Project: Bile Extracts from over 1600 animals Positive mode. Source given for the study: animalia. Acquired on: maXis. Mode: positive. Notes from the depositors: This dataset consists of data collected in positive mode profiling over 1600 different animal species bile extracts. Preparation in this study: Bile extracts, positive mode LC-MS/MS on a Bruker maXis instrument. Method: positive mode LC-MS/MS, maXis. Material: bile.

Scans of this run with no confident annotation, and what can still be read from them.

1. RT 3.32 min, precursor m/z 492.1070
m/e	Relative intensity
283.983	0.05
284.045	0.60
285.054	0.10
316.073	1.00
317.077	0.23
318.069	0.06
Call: Mass differences fit C6H8O6 to 316.073. Tentative formulas, best first: C29H18NO7+ (95% of fragment height); C19H27NO10PS+ (100% of fragment height). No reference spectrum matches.

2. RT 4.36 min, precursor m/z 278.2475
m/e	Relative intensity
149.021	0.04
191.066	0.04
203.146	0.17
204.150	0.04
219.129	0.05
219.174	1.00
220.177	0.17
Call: Ion formula probably C18H32NO+.
Annotated peaks: 219.174 = C15H23O+ (loss of C3H9N)

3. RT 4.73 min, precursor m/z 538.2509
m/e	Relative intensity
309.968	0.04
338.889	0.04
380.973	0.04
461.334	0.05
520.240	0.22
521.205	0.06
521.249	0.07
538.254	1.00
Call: Mass differences fit H2O to 520.240. Tentative formulas, best first: C23H40NO13+ (54% of fragment height). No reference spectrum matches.

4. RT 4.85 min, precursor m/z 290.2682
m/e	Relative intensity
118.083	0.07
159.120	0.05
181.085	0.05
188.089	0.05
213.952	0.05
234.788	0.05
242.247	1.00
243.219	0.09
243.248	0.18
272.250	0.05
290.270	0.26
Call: Ion formula probably C16H36NO3+. This scan alone may not settle the call.
Annotated peaks: 290.270 = precursor; 242.247 = C15H32NO+ (loss of CH4O2)

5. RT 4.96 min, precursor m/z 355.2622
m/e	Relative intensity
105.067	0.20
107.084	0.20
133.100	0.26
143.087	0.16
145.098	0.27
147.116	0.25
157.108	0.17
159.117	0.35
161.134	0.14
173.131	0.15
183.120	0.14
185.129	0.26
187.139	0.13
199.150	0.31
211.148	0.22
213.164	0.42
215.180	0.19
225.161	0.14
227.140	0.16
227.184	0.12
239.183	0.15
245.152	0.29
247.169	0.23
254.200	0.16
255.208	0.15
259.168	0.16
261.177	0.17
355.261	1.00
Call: Likely formula C24H38O4 ([M+H-2H2O]+, ion C24H35O2+).

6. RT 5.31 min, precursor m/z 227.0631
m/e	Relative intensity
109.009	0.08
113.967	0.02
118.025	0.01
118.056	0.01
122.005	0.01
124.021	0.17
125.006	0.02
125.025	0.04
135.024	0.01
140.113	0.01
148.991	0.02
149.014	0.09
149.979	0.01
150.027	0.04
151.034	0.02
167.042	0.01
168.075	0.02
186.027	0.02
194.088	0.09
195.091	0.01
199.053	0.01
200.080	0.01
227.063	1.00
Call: Composition C13H11N2S+; not identified further. This scan alone may not settle the call.

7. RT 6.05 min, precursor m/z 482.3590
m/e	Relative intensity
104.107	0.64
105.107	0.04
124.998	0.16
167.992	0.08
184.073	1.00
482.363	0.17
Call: Probably LPC O-16:0, C24H52NO6P, as [M+H]+.
Annotated peaks: 482.363 = precursor; 184.073 = C5H15NO4P+; 124.998 = C2H6O4P+; 104.107 = C5H14NO+

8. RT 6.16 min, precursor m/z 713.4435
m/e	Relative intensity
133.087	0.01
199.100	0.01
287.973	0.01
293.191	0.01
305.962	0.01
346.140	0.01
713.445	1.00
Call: Likely formula C36H66O12 ([M+Na]+, ion C36H66NaO12+). Another ion of the same compound would help confirm this.
Annotated peaks: 713.445 = precursor; 293.191 = C21H25O+; 133.087 = C6H13O3+
